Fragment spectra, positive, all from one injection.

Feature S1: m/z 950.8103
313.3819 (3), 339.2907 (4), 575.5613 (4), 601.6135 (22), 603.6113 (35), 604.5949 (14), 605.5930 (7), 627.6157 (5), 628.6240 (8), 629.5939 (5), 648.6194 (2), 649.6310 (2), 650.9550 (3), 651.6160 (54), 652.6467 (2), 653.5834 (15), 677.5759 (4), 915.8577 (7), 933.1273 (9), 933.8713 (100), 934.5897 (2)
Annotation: Best ion formula, uncertain: C61H108NO6+. A better scan would help confirm this. Observed at 1641 s.

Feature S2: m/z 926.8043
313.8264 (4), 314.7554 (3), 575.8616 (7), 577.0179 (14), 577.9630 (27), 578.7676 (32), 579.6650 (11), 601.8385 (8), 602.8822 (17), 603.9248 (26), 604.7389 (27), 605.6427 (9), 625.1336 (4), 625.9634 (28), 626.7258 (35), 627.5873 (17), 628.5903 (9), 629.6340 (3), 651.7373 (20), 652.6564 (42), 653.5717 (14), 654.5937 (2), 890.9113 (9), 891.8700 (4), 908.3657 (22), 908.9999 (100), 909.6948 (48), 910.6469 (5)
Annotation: Best ion formula, uncertain: C59H106NO6+. The selected precursor is its M+2 isotope peak. Observed at 1642 s.

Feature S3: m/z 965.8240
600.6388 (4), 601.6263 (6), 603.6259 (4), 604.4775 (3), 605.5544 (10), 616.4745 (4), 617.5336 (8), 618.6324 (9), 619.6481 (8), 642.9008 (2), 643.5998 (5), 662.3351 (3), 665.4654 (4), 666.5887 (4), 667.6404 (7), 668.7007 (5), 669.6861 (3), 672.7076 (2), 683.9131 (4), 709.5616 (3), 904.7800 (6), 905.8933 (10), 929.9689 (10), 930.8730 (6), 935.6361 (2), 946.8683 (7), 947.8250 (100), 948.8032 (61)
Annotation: Best ion formula, uncertain: C61H109N2O6+. Another ion of the same compound would help confirm this. Observed at 1643 s.

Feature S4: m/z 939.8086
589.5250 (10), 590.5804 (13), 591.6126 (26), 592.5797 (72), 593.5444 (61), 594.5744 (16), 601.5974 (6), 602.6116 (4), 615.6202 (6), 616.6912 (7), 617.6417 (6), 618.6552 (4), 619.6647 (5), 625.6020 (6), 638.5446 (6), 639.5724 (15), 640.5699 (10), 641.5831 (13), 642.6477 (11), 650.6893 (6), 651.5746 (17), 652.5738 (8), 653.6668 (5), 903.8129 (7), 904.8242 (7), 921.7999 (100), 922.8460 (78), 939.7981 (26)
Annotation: Best ion formula, uncertain: C59H107N2O6+. Another ion of the same compound would help confirm this. Observed at 1646 s.
Fragment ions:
  592.5797 C42H74N+
  594.5744 C42H74O+•
  615.6202 C41H79N2O+
  618.6552 C42H84NO+
  625.6020 C42H77N2O+
  639.5724 C43H75O3+
  641.5831 C38H77N2O5+
  921.7999 C59H105N2O5+

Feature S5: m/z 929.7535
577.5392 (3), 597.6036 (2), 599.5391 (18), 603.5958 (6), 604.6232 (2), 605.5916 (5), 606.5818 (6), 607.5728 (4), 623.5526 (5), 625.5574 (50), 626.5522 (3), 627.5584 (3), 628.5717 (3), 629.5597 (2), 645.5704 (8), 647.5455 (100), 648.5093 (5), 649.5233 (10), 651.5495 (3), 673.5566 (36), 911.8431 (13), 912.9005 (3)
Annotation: The ion is C59H102NaO6+. A better scan would help confirm this. Observed at 1646 s.

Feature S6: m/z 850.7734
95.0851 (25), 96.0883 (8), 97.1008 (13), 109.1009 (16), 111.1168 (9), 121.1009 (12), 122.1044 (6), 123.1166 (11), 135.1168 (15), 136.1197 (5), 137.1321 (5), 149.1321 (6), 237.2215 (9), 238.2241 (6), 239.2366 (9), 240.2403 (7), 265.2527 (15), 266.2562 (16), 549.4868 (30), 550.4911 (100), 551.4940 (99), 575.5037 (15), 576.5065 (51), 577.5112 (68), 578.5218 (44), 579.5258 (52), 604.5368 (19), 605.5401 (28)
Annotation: Best ion formula, uncertain: C53H102NO6+. The selected precursor is its M+2 isotope peak. Observed at 1649 s.

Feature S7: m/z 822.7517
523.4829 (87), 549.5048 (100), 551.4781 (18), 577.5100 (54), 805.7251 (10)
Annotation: The ion is C51H100NO6+. A better scan would help confirm this. Observed at 1650 s.

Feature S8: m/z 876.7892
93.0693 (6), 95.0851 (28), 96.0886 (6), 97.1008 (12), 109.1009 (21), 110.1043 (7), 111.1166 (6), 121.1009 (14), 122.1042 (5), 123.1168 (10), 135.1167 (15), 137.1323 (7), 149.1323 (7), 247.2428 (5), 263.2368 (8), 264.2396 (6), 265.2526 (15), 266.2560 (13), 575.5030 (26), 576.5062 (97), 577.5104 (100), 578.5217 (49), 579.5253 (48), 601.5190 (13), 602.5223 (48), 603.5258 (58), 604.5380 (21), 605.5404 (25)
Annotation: The ion is C55H104NO6+. The selected precursor is its M+2 isotope peak. Observed at 1650 s.

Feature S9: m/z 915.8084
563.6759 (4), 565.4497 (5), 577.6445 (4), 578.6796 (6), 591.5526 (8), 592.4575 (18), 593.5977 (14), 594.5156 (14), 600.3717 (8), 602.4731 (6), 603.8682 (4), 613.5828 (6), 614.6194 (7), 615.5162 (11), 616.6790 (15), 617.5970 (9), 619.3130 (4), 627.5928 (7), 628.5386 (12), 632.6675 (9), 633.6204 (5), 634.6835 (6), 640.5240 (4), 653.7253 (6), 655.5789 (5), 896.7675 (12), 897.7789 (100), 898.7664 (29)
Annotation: Best ion formula, uncertain: C57H107N2O6+. Another ion of the same compound would help confirm this. Observed at 1652 s.
Fragment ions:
  592.4575 C35H62NO6+
  593.5977 C38H77N2O2+
  617.5970 C40H77N2O2+
  627.5928 C39H79O5+
  632.6675 C43H86NO+
  634.6835 C43H88NO+
  655.5789 C42H75N2O3+
  897.7789 C57H103NO6+•

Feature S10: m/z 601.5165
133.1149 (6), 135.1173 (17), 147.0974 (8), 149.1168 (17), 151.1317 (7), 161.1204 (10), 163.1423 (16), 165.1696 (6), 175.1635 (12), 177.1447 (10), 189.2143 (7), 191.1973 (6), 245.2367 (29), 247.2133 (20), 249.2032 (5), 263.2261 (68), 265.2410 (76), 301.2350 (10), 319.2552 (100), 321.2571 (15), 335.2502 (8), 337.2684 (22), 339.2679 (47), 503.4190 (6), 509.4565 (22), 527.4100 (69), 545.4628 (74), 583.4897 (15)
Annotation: Best ion formula, uncertain: C39H69O4+. A better scan would help confirm this. Much of the strong signal is not assigned to this ion. Observed at 1653 s.

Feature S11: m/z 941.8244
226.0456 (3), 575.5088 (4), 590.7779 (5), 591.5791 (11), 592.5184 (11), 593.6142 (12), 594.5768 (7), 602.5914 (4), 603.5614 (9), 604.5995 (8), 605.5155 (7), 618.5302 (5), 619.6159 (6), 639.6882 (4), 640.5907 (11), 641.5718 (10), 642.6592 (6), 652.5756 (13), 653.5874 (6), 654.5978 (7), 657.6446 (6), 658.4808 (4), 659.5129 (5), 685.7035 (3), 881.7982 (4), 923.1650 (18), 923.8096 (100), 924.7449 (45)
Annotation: Best ion formula, uncertain: C59H109N2O6+. Another ion of the same compound would help confirm this. Observed at 1654 s.

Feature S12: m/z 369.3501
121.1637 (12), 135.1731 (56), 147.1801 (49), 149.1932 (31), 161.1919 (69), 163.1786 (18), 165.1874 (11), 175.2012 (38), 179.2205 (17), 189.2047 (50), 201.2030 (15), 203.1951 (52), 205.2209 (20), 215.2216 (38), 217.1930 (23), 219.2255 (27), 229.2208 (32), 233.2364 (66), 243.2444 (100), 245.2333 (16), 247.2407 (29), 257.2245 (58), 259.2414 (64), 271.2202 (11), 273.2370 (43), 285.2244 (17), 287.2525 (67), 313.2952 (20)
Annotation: The ion is C27H45+. A better scan would help confirm this. Much of the strong signal is not assigned to this ion. Observed at 1660 s.

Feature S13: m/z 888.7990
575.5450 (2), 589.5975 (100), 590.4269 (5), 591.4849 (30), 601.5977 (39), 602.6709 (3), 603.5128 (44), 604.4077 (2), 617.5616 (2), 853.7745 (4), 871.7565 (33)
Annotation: Best ion formula, uncertain: C56H106NO6+. Observed at 1662 s.

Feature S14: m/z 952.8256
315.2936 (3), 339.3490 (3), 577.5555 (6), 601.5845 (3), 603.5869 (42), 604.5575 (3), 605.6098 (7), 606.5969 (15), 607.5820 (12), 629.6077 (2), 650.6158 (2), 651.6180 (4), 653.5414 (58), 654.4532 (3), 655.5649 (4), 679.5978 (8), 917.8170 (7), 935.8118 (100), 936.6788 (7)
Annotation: The ion is C61H110NO6+. A better scan would help confirm this. Observed at 1665 s.

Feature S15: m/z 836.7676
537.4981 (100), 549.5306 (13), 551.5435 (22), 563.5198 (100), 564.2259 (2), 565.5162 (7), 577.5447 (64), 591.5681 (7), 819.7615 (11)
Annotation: The ion is C52H102NO6+. A better scan would help confirm this. Observed at 1667 s.

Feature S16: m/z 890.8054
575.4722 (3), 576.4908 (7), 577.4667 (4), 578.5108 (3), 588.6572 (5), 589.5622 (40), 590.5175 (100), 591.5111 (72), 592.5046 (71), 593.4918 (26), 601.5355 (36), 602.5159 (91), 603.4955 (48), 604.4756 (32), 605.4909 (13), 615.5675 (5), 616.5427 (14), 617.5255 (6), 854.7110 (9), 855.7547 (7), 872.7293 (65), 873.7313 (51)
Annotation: The ion is C56H106NO6+. The selected precursor is its M+2 isotope peak. Observed at 1669 s.

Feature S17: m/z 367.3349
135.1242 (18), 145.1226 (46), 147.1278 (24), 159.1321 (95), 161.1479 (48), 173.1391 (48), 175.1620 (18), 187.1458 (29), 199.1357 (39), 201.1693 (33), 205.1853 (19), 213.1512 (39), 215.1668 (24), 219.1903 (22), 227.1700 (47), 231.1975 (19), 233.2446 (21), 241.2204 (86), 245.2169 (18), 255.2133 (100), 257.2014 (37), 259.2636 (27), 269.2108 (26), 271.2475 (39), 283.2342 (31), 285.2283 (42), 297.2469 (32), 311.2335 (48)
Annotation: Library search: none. Formula: undetermined. Low-mass fragments fit 145.1226 C8H17O2+. Observed at 1671 s.

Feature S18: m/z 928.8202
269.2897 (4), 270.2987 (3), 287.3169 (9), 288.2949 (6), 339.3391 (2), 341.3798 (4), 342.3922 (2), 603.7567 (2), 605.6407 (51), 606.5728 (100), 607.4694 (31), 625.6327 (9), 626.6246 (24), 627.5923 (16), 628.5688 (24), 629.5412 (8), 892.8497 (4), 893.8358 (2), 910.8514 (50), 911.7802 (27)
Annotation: Best ion formula, uncertain: C59H108NO6+. The selected precursor is its M+2 isotope peak. Observed at 1675 s.

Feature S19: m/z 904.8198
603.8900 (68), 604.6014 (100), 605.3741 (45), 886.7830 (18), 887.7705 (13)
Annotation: Best ion formula, uncertain: C57H108NO6+. The selected precursor is its M+2 isotope peak. Observed at 1679 s.

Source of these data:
Sample origin: Homo sapiens
Material: plasma
Method: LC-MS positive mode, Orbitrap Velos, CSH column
Extract: modified Folch chloroform/methanol
Study: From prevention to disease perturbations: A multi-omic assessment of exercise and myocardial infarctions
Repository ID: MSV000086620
